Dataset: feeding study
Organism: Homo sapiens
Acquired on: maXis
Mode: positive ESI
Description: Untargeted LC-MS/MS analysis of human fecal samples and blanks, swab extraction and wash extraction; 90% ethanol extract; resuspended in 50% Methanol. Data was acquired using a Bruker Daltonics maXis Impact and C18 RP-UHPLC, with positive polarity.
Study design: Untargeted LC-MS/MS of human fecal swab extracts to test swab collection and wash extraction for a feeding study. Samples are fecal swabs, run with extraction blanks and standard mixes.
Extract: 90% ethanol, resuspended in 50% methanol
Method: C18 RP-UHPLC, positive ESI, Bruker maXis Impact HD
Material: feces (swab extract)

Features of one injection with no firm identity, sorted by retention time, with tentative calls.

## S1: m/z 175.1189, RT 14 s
70.0656 / 999 = C4H8N+ loss of C2H7N3O2; 72.0812 / 69 = C4H10N+ loss of C2H5N3O2; 82.0644 / 72 = C5H8N+ loss of CH7N3O2; 84.0801 / 139 = C5H10N+ loss of CH5N3O2; 91.0545 / 81; 98.0583 / 78; 110.0977 / 78; 110.9758 / 68; 113.0702 / 95 = C5H9N2O+ loss of CH6N2O; 128.0701 / 109; 130.0987 / 250; 131.0013 / 76; 136.9301 / 102; 154.9407 / 119
Interpretation: Likely Arginine, NC(N)=NCCCC(N)C(=O)O (C6H14N4O2, [M+H]+). Class: Carboxylic acids and derivatives.
Possible structures for C6H14N4O2 [M+H]+ (probability): 0.72 Arginine, NC(N)=NCCCC(N)C(=O)O; 0.28 not listed

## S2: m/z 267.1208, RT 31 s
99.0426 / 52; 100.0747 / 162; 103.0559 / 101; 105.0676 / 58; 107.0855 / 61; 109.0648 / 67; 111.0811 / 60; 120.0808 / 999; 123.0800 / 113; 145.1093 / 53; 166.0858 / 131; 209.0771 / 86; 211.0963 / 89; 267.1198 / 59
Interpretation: Low-mass fragments fit 120.0808 C8H10N+, 107.0855 C8H11+. Often a marker: 120.0808 (phenylalanine immonium); isomers are possible. No formula scored well. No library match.

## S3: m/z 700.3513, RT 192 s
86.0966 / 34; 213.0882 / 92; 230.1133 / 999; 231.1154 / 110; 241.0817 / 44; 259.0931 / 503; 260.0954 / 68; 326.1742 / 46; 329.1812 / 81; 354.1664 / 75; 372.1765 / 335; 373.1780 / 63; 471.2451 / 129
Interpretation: [M+H]+ of C30H49N7O12; a weak lead is CCC(C)C(NC(=O)C(CCC(=O)O)NC(=O)C(N)CCC(=O)O)C(=O)NC(C(=O)N1CCCC1C(=O)NC(CC(N)=O)C(=O)O)C(C)C or something close to it.
Possible structures for C30H49N7O12 [M+H]+ (probability): 0.33 CCC(C)C(NC(=O)C(CCC(=O)O)NC(=O)C(N)CCC(=O)O)C(=O)NC(C(=O)N1CCCC1C(=O)NC(CC(N)=O)C(=O)O)C(C)C; 0.67 not listed

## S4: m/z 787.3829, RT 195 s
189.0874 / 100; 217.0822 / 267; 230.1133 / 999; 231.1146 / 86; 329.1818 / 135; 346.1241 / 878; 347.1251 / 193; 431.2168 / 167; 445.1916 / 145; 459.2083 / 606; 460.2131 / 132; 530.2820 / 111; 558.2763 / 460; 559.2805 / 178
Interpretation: Ion C33H55N8O14+, likely [M+H]+ of C33H54N8O14; structure open.

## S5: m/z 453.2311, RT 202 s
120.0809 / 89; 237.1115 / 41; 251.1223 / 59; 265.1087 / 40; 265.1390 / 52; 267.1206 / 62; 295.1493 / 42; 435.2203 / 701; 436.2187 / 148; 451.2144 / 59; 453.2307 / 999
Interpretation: Neutral losses: H2O to 435.2203. Low-mass fragments fit 120.0809 C8H10N+. Ranked ion formulas (unconfirmed): C25H30FN4O3+ 0.14. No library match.

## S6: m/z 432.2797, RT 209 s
86.0969 / 125; 89.0595 / 713 = C4H9O2+ (*CCOCCO); 133.0860 / 999 = C6H13O3+ (*CCOCCOCCO); 134.0898 / 90; 177.1116 / 261 = C8H17O4+ (*CCOCCOCCOCCO); 185.1635 / 76; 187.0681 / 81; 221.1398 / 93; 287.1471 / 78; 348.1589 / 92; 371.2217 / 111; 415.2461 / 127
Interpretation: Likely Nonaethylene glycol, OCCOCCOCCOCCOCCOCCOCCOCCOCCO (C18H38O10, [M+NH4]+). Class: Organooxygen compounds.
Possible structures for C18H38O10 [M+NH4]+ (probability): 0.85 Nonaethylene glycol, OCCOCCOCCOCCOCCOCCOCCOCCOCCO; 0.15 not listed

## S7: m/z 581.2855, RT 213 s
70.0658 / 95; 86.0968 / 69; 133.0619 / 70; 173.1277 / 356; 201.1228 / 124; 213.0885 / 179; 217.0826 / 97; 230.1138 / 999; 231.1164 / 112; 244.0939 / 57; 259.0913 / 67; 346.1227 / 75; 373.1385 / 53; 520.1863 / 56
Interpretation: Low-mass fragments fit 86.0968 C5H12N+, 70.0658 C4H8N+. No formula scored well. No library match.

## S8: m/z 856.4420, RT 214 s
186.1255 / 84 = C13H16N+; 214.1183 / 67 = C9H16N3O3+; 284.1257 / 462; 285.1278 / 69; 369.2130 / 146; 397.2097 / 446; 398.2141 / 116; 496.2775 / 181; 610.3206 / 160; 643.3291 / 999; 644.3314 / 274; 645.3354 / 72; 709.3910 / 78; 856.4427 / 225 = C37H62N9O14+ (precursor)
Interpretation: Ion C37H62N9O14+, likely [M+H]+ of C37H61N9O14; structure open. Class: Carboxylic acids and derivatives.
Possible structures for C37H61N9O14 [M+H]+ (probability): 0.07 CCC(C)C(NC(=O)C(CCC(=O)O)NC(=O)CNC(=O)C1CCCN1C(=O)C(NC(=O)C(N)CC(N)=O)C(C)C)C(=O)NC(C(=O)NC(CCC(=O)O)C(=O)O)C(C)C (in silico); 0.04 CC(C)CC(NC(=O)C(CCC(=O)O)NC(=O)CNC(=O)C1CCCN1C(=O)C(NC(=O)C(N)CC(N)=O)C(C)C)C(=O)NC(C(=O)NC(CCC(=O)O)C(=O)O)C(C)C (in silico); 0.89 not listed

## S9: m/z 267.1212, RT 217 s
128.0621 / 246; 129.0695 / 490 = C10H9+ loss of C4H10O5; 131.0858 / 417 = C10H11+ loss of C4H8O5; 141.0703 / 199 = C11H9+ loss of C3H10O5; 144.0567 / 212; 157.0652 / 285 = C11H9O+ loss of C3H10O4; 159.0817 / 999; 161.0963 / 340 = C11H13O+ loss of C3H6O4; 170.0723 / 265; 171.0805 / 280 = C12H11O+ loss of C2H8O4; 187.0753 / 498 = C12H11O2+ loss of C2H8O3; 203.0708 / 285 = C12H11O3+ loss of C2H8O2; 204.0782 / 410; 249.1115 / 701 = C14H17O4+ loss of H2O
Interpretation: Ion C14H19O5+, likely [M+H]+ of C14H18O5; structure open.

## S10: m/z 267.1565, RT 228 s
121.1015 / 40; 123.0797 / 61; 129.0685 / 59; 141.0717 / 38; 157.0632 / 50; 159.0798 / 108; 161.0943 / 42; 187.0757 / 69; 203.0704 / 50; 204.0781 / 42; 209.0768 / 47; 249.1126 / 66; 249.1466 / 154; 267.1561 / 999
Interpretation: Ion formula probably C15H23O4+. A better scan would help confirm this.

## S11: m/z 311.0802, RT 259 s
92.0495 / 158 = C6H6N+ (*c1ccc(N)cc1); 108.0440 / 327 = C6H6NO+; 127.0493 / 36; 141.0528 / 39; 154.0606 / 101 = C6H8N3O2+ (*Nc1cc(OC)nc(OC)n1); 155.0679 / 60; 156.0109 / 362 = C6H6NO2S+ (*S(=O)(=O)c1ccc(N)cc1); 156.0763 / 999 = C6H10N3O2+ (*Nc1cc(OC)nc(OC)n1); 157.0790 / 59; 173.0578 / 84; 218.0219 / 93 = C6H8N3O4S+ (*S(=O)(=O)Nc1cc(OC)nc(OC)n1); 230.0791 / 45; 245.1026 / 131 = C12H13N4O2+ loss of H2O2S; 311.0796 / 166 = C12H15N4O4S+ (precursor)
Interpretation: Likely Sulfadimethoxine, COc1cc(NS(=O)(=O)c2ccc(N)cc2)nc(OC)n1 (C12H14N4O4S, [M+H]+). Class: Benzene and substituted derivatives.
Possible structures for C12H14N4O4S [M+H]+ (probability): 0.79 Sulfadimethoxine, COc1cc(NS(=O)(=O)c2ccc(N)cc2)nc(OC)n1; 0.09 sulphamoprine, COc1cc(OC)nc(NS(=O)(=O)c2ccc(N)cc2)n1; 0.05 Sulfadoxine, COc1ncnc(NS(=O)(=O)c2ccc(N)cc2)c1OC; 0.07 not listed

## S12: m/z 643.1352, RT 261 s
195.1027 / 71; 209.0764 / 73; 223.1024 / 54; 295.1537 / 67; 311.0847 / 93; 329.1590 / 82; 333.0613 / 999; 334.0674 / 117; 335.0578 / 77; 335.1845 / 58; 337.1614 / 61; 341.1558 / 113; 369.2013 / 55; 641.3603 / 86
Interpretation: Ion formula probably C24H28N8NaO8S2+. A better scan would help confirm this.

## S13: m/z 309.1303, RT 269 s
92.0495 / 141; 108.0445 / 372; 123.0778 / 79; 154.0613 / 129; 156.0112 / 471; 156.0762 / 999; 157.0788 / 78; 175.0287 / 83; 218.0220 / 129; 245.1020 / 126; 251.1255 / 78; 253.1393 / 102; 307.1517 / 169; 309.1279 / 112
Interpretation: Low-mass fragments fit 92.0495 C6H6N+. Ranked ion formulas (unconfirmed): C12H25N2O3S2+ 0.09. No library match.

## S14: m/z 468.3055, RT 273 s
110.0712 / 529 = C5H8N3+; 139.0066 / 118; 156.0770 / 495 = C6H10N3O2+; 209.0762 / 136; 223.0942 / 88; 237.1441 / 75 = C9H21N2O5+; 265.1080 / 78 = C14H17O5+; 267.1211 / 97; 281.1328 / 76; 283.1139 / 80 = C14H19O6+ loss of C10H23N3; 422.2993 / 318 = C23H40N3O4+ loss of CH2O2; 423.3076 / 95; 424.3212 / 76; 468.3033 / 999 = C24H42N3O6+ (precursor)
Interpretation: Ion C24H42N3O6+, likely [M+H]+ of C24H41N3O6; structure open. A better scan would help confirm this.

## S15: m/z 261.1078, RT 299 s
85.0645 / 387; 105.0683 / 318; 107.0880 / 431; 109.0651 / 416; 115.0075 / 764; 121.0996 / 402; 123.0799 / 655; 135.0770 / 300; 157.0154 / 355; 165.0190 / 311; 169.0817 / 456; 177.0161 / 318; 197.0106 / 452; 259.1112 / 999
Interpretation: Ion formula probably C13H18NaO4+. A better scan would help confirm this.

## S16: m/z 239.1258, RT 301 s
77.0372 / 36; 105.0325 / 999 = C7H5O+ loss of C6H14O3; 106.0366 / 71; 109.0976 / 34; 121.0989 / 77 = C9H13+ loss of C4H6O4; 123.0808 / 101; 163.0741 / 298 = C10H11O2+ loss of C3H8O2; 179.1069 / 31; 237.1107 / 33
Interpretation: Ion C13H19O4+, likely [M+H]+ of C13H18O4; structure open.
Possible structures for C13H18O4 [M+H]+ (probability): 0.14 2-[2-(2-methoxyethoxy)ethoxy]-1-phenylethanone, COCCOCCOCC(=O)c1ccccc1; 0.09 1-(2-hydroxypropoxy)propan-2-yl benzoate, CC(O)COCC(C)OC(=O)c1ccccc1; 0.77 not listed

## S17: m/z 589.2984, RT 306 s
123.0414 / 166; 137.0567 / 97; 261.1089 / 155; 346.1911 / 180 = C22H24N3O+; 348.2047 / 222 = C22H26N3O+; 349.2079 / 99; 351.1728 / 97 = C26H23O+; 392.2010 / 168; 406.2128 / 152; 421.2345 / 183; 464.2172 / 999; 465.2231 / 973 = C28H33O6+ loss of C5H8N4; 466.2314 / 353; 589.2995 / 245 = C33H41N4O6+ (precursor)
Interpretation: Ion C33H41N4O6+, likely [M+H]+ of C33H40N4O6; structure open. Class: Tetrapyrroles and derivatives.
Possible structures for C33H40N4O6 [M+H]+ (probability): 0.13 CC=C1C(=CC2=NC(=Cc3[nH]c(CC4NC(=O)C(CC)=C4C)c(C)c3CCC(=O)O)C(CCC(=O)O)=C2C)NC(=O)C1C (in silico); 0.87 not listed

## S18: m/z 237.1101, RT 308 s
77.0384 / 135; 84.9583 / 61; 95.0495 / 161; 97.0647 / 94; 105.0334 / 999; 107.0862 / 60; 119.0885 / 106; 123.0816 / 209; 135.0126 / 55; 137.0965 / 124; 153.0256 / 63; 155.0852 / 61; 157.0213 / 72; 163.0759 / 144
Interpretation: Low-mass fragments fit 107.0862 C8H11+. Ranked ion formulas (unconfirmed): C13H17O4+ 0.34. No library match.

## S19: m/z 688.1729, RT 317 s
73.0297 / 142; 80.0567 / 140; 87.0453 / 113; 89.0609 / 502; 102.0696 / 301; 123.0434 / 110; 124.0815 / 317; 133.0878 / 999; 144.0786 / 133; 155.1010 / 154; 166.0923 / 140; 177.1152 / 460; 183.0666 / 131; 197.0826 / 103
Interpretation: Low-mass fragments fit 89.0609 C4H9O2+, 87.0453 C4H7O2+, 73.0297 C3H5O2+. Often a marker: 89.0609 (polyethylene glycol unit); isomers are possible. No formula scored well. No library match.

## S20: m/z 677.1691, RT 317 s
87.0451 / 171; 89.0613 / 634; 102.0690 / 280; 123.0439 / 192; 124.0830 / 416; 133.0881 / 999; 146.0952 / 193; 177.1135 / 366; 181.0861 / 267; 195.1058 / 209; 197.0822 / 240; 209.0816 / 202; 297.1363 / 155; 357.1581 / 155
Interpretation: Low-mass fragments fit 87.0451 C4H7O2+. No formula scored well. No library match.

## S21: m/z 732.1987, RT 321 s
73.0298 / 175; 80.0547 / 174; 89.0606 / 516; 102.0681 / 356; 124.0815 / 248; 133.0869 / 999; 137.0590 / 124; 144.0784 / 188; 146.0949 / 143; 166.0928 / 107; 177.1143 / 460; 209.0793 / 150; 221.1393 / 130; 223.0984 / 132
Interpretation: Low-mass fragments fit 89.0606 C4H9O2+, 73.0298 C3H5O2+. Often a marker: 89.0606 (polyethylene glycol unit); isomers are possible. No formula scored well. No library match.

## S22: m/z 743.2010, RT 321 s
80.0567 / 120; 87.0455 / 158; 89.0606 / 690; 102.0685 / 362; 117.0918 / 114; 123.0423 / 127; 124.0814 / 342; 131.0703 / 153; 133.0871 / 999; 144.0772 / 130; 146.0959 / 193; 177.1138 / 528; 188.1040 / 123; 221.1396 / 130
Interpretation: Low-mass fragments fit 117.0918 C6H13O2+, 89.0606 C4H9O2+. Often a marker: 89.0606 (polyethylene glycol unit); isomers are possible. No formula scored well. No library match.

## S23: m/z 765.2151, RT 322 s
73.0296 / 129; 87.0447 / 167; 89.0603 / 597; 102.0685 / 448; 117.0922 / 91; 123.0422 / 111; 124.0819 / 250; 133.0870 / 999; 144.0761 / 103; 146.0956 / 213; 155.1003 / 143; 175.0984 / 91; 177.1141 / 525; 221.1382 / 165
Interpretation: Low-mass fragments fit 117.0922 C6H13O2+, 89.0603 C4H9O2+, 87.0447 C4H7O2+, 73.0296 C3H5O2+. Often a marker: 89.0603 (polyethylene glycol unit); isomers are possible. No formula scored well. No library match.

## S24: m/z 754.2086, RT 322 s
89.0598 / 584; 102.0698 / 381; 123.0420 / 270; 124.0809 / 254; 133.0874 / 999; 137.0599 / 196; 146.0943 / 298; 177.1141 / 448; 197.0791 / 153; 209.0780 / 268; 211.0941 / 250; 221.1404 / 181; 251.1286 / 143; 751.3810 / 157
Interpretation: Low-mass fragments fit 89.0598 C4H9O2+. Often a marker: 89.0598 (polyethylene glycol unit); isomers are possible. No formula scored well. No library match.

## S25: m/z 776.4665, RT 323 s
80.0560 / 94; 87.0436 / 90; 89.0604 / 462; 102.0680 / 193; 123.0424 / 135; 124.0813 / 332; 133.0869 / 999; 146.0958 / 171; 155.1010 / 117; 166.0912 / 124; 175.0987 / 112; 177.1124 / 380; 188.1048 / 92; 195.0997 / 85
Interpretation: Low-mass fragments fit 89.0604 C4H9O2+, 87.0436 C4H7O2+. Often a marker: 89.0604 (polyethylene glycol unit); isomers are possible. No formula scored well. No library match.

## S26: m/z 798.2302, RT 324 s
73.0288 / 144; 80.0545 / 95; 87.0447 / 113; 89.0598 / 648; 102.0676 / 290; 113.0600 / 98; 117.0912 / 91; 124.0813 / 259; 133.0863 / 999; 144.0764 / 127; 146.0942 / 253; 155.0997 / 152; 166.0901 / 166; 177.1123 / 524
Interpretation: Low-mass fragments fit 89.0598 C4H9O2+, 87.0447 C4H7O2+, 73.0288 C3H5O2+. Often a marker: 89.0598 (polyethylene glycol unit); isomers are possible. No formula scored well. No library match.

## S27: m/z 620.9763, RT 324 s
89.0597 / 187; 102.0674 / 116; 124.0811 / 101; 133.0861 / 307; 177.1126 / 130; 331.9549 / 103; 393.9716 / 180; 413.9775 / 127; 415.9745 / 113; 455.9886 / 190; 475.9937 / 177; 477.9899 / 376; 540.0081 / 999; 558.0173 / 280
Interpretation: Likely inorganic or metal-containing ion. A better scan would help confirm this.

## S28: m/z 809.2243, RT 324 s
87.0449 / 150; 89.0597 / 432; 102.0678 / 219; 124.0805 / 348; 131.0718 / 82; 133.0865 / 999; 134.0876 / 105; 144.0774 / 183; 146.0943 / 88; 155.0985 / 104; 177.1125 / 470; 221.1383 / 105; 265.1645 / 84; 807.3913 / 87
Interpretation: Low-mass fragments fit 89.0597 C4H9O2+, 87.0449 C4H7O2+. Often a marker: 89.0597 (polyethylene glycol unit); isomers are possible. No formula scored well. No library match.

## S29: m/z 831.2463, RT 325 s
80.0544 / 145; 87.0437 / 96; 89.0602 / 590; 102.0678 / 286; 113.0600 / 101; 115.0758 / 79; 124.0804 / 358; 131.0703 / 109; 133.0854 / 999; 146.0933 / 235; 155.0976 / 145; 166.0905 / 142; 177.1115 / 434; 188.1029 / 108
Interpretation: Low-mass fragments fit 89.0602 C4H9O2+, 87.0437 C4H7O2+. Often a marker: 89.0602 (polyethylene glycol unit); isomers are possible. No formula scored well. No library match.
